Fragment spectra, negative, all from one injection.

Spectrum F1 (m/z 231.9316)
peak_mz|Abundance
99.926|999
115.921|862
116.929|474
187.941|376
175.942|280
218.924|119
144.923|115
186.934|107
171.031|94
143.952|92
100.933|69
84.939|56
Reads as inorganic or metal-containing ion. Estimated probability 0.80. It comes off at 5.8 min. Collision energy 30.

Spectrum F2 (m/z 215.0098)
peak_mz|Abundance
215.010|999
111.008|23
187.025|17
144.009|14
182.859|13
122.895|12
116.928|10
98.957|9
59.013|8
Ion formula probably C10H3N2O4-. A better scan would help confirm this. It comes off at 5.7 min. Collision energy 30.

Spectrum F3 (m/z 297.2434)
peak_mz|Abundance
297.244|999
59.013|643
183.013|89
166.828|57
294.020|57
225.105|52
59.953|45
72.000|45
Ion formula probably C18H33O3-. Estimated probability 0.85. It comes off at 5.4 min. Collision energy 30.
Fragment ions: 297.244 = C18H33O3- (precursor) | 59.013 = C2H3O2-

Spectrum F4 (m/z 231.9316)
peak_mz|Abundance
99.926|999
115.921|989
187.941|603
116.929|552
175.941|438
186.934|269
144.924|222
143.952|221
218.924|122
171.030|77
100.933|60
Reads as inorganic or metal-containing ion. Estimated probability 0.80. It comes off at 6.0 min. Collision energy 30.

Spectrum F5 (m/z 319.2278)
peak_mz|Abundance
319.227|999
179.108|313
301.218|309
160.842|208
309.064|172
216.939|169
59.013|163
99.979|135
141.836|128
Tentatively the lipid FA 20:4;O (C20H32O3, [M-H]-). It comes off at 5.8 min. Collision energy 30.

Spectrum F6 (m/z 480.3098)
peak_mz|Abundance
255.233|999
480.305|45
Ion formula probably C23H47NO7P-. Estimated probability 0.73. It comes off at 5.9 min. Collision energy 30.
Fragment ions: 480.305 = C23H47NO7P- (precursor) | 255.233 = C16H31O2-
Candidates for C23H48NO7P [M-H]-, with the chance of each: CCCCCCCCCCCCCCCC(=O)OCC(O)COP(=O)(O)OCCN(C)C (0.23) | CCCCCCCCCCCCCCCC(=O)OC(COCC)COP(=O)(O)OCCN (0.05) | none of these (0.72)

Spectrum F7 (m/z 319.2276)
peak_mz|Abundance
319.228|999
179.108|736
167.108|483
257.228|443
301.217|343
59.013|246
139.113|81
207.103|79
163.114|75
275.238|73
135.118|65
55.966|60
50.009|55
Tentatively the lipid FA 20:4;O (C20H32O3, [M-H]-). Estimated probability 0.65. It comes off at 5.5 min. Collision energy 30.
Fragment ions: 319.228 = C20H31O3- (precursor) | 301.217 = C20H29O2- (H2O lost) | 275.238 = C19H31O- (CO2 lost) | 257.228 = C19H29- (CH2O3 lost) | 207.103 = C12H15O3- | 179.108 = C11H15O2- | 167.108 = C10H15O2- | 139.113 = C9H15O- | 135.118 = C10H15- | 59.013 = C2H3O2-

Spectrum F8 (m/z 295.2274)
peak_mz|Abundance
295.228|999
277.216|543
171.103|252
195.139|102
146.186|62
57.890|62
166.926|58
Tentatively the lipid FA 18:2;O (C18H32O3, [M-H]-). It comes off at 5.4 min. Collision energy 30.

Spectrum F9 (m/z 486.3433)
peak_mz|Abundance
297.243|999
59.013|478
Ion formula probably C26H48NO7-. Estimated probability 0.72. It comes off at 5.4 min. Collision energy 30.
Fragment ions: 297.243 = C18H33O3- | 59.013 = C2H3O2-

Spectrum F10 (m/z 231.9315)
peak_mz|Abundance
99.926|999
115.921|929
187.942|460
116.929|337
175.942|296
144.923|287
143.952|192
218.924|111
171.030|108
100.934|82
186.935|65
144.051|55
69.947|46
Reads as inorganic or metal-containing ion. Estimated probability 0.80. It comes off at 5.3 min. Collision energy 30.

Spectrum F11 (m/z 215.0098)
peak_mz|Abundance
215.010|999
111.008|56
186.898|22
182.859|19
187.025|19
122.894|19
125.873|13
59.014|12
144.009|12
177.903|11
Ion formula probably C10H3N2O4-. A better scan would help confirm this. It comes off at 5.9 min. Collision energy 30.

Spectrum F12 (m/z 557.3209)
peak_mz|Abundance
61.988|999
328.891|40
Composition C26H52ClNO7P-; not identified further. What was isolated is the M+1 isotope of that ion. Estimated probability 0.96. It comes off at 5.9 min. Collision energy 30.

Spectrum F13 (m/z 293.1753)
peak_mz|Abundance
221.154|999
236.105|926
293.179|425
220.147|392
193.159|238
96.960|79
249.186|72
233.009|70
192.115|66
Likely CC(C)(C)C1=CC(O)(CCC(=O)O)C=C(C(C)(C)C)C1=O or a close isomer (C17H26O4, [M-H]-). Estimated probability 0.83. It comes off at 5.5 min. Collision energy 30.
Fragment ions: 293.179 = C17H25O4- (precursor) | 249.186 = C16H25O2- (CO2 lost) | 236.105 = C13H16O4-• | 221.154 = C14H21O2- (C3H4O2 lost) | 220.147 = C14H20O2-• | 193.159 = C13H21O-
Candidates for C17H26O4 [M-H]-, with the chance of each: CC(C)(C)C1=CC(O)(CCC(=O)O)C=C(C(C)(C)C)C1=O (0.44) | none of these (0.56)

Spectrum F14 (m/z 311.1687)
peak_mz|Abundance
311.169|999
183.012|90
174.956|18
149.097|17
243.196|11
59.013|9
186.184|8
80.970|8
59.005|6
Ion formula probably C17H27O3S-. Estimated probability 0.72. It comes off at 6.0 min. Collision energy 30.
Fragment ions: 311.169 = C17H27O3S- (precursor) | 183.012 = C8H7O3S- | 149.097 = C10H13O- | 59.013 = C2H3O2-
Candidates for C17H28O3S [M-H]-, with the chance of each: 4-undecylbenzenesulfonic acid, CCCCCCCCCCCc1ccc(S(=O)(=O)O)cc1 (0.09) | 4-undecan-3-ylbenzenesulfonic acid, CCCCCCCCC(CC)c1ccc(S(=O)(=O)O)cc1 (0.03) | none of these (0.88)

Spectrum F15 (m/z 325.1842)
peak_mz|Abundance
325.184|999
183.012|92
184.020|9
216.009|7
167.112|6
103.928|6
[M-H]- of C18H30O3S; a weak lead is 4-dodecan-2-ylbenzenesulfonic acid, CCCCCCCCCCC(C)c1ccc(S(=O)(=O)O)cc1 or something close to it. Likely class: Benzene and substituted derivatives. Estimated probability 0.51. It comes off at 6.0 min. Collision energy 30.
Fragment ions: 325.184 = C18H29O3S- (precursor) | 183.012 = C8H7O3S-
Candidates for C18H30O3S [M-H]-, with the chance of each: 4-dodecan-3-ylbenzenesulfonic acid, CCCCCCCCCC(CC)c1ccc(S(=O)(=O)O)cc1 (0.10) | 4-dodecan-2-ylbenzenesulfonic acid, CCCCCCCCCCC(C)c1ccc(S(=O)(=O)O)cc1 (0.08) | 4-dodecan-5-ylbenzenesulfonic acid, CCCCCCCC(CCCC)c1ccc(S(=O)(=O)O)cc1 (0.04) | 4-dodecan-4-ylbenzenesulfonic acid, CCCCCCCCC(CCC)c1ccc(S(=O)(=O)O)cc1 (0.04) | 4-dodecan-6-ylbenzenesulfonic acid, CCCCCCC(CCCCC)c1ccc(S(=O)(=O)O)cc1 (0.03) | none of these (0.71)

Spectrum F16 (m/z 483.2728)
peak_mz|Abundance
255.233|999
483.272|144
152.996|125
Tentatively the lipid LPG 16:0 (C22H45O9P, [M-H]-). Estimated probability 0.52. It comes off at 5.6 min. Collision energy 30.
Fragment ions: 483.272 = C22H44O9P- (precursor) | 255.233 = C16H31O2- | 152.996 = C3H6O5P-

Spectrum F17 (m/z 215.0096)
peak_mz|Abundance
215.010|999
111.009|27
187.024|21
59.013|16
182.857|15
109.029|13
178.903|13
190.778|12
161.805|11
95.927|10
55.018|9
Ion formula probably C10H3N2O4-. A better scan would help confirm this. It comes off at 5.5 min. Collision energy 30.

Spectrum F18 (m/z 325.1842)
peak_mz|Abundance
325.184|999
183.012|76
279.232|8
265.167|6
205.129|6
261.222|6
C18H29O3S-; most likely C18H30O3S as [M-H]-. No structure assigned. Estimated probability 0.88. It comes off at 5.8 min. Collision energy 30.
Fragment ions: 325.184 = C18H29O3S- (precursor) | 261.222 = C18H29O- (O2S lost) | 183.012 = C8H7O3S-
Candidates for C18H30O3S [M-H]-, with the chance of each: 2-dodecylbenzenesulfonic acid, CCCCCCCCCCCCc1ccccc1S(=O)(=O)O (0.30) | Dodecylbenzenesulfonic acid, CCCCCCCCCCCCc1ccc(S(=O)(=O)O)cc1 (0.08) | 4-dodecan-3-ylbenzenesulfonic acid, CCCCCCCCCC(CC)c1ccc(S(=O)(=O)O)cc1 (0.06) | none of these (0.56)

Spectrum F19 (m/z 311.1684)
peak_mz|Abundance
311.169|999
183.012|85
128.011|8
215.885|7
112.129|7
Ion formula probably C17H27O3S-. Estimated probability 0.53. It comes off at 5.4 min. Collision energy 30.
Fragment ions: 311.169 = C17H27O3S- (precursor) | 183.012 = C8H7O3S-
Candidates for C17H28O3S [M-H]-, with the chance of each: C11-LAS, CCCCCCC(CCCC)c1ccc(S(=O)(=O)O)cc1 (0.23) | 4-undecan-3-ylbenzenesulfonic acid, CCCCCCCCC(CC)c1ccc(S(=O)(=O)O)cc1 (0.03) | none of these (0.74)

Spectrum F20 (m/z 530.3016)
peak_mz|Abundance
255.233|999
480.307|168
Likely the lipid LPC 16:0 (C24H50NO7P, [M+Cl]-). Estimated probability 0.78. It comes off at 5.9 min. Collision energy 30.
Fragment ions: 255.233 = C16H31O2-

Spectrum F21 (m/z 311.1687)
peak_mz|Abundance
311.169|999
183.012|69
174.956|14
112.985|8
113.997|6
C17H27O3S-; most likely C17H28O3S as [M-H]-. No structure assigned. Estimated probability 0.85. It comes off at 5.8 min. Collision energy 30.
Fragment ions: 311.169 = C17H27O3S- (precursor) | 183.012 = C8H7O3S-
Candidates for C17H28O3S [M-H]-, with the chance of each: C11-LAS, CCCCCCC(CCCC)c1ccc(S(=O)(=O)O)cc1 (0.24) | 4-undecan-3-ylbenzenesulfonic acid, CCCCCCCCC(CC)c1ccc(S(=O)(=O)O)cc1 (0.08) | 4-undecylbenzenesulfonic acid, CCCCCCCCCCCc1ccc(S(=O)(=O)O)cc1 (0.06) | none of these (0.62)

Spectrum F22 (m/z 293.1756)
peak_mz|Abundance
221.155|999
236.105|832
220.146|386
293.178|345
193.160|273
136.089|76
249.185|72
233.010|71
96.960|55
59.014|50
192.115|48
Likely CC(C)(C)C1=CC(O)(CCC(=O)O)C=C(C(C)(C)C)C1=O or a close isomer (C17H26O4, [M-H]-). Likely class: Prenol lipids. Estimated probability 0.83. It comes off at 5.8 min. Collision energy 30.
Fragment ions: 293.178 = C17H25O4- (precursor) | 249.185 = C16H25O2- (CO2 lost) | 236.105 = C13H16O4-• | 221.155 = C14H21O2- (C3H4O2 lost) | 220.146 = C14H20O2-• | 193.160 = C13H21O- | 59.014 = C2H3O2-
Candidates for C17H26O4 [M-H]-, with the chance of each: CC(C)(C)C1=CC(O)(CCC(=O)O)C=C(C(C)(C)C)C1=O (0.44) | none of these (0.56)

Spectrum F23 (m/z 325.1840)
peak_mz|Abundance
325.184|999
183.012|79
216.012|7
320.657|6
Ion formula probably C18H29O3S-. Estimated probability 0.51. It comes off at 5.6 min. Collision energy 30.
Fragment ions: 325.184 = C18H29O3S- (precursor) | 183.012 = C8H7O3S-
Candidates for C18H30O3S [M-H]-, with the chance of each: Dodecylbenzenesulfonic acid, CCCCCCCCCCCCc1ccc(S(=O)(=O)O)cc1 (0.30) | none of these (0.70)

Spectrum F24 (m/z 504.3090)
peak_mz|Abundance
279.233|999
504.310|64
Ion formula probably C25H47NO7P-. Estimated probability 0.50. It comes off at 5.3 min. Collision energy 30.
Fragment ions: 504.310 = C25H47NO7P- (precursor) | 279.233 = C18H31O2-
Candidates for C25H48NO7P [M-H]-, with the chance of each: CCCCCC=CCC=CCCCCCCCC(=O)OC(CO)COP(=O)(O)OCCN(C)C (0.22) | none of these (0.78)

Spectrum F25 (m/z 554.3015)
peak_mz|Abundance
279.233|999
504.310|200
Tentatively the lipid LPC 18:2 (C26H50NO7P, [M+Cl]-). Estimated probability 0.69. It comes off at 5.3 min. Collision energy 30.
Fragment ions: 279.233 = C18H31O2-

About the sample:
Instrument: Thermo Q Exactive Orbitrap
This injection: run type: pooled QC; method: negative mode; sample source: Heart; material: Heart; treatment: High Fat Diet; chromatography: Reversed phase; Imtakt Cadenza CD-C18 (150 x 2.1mm, 3um)
Dataset: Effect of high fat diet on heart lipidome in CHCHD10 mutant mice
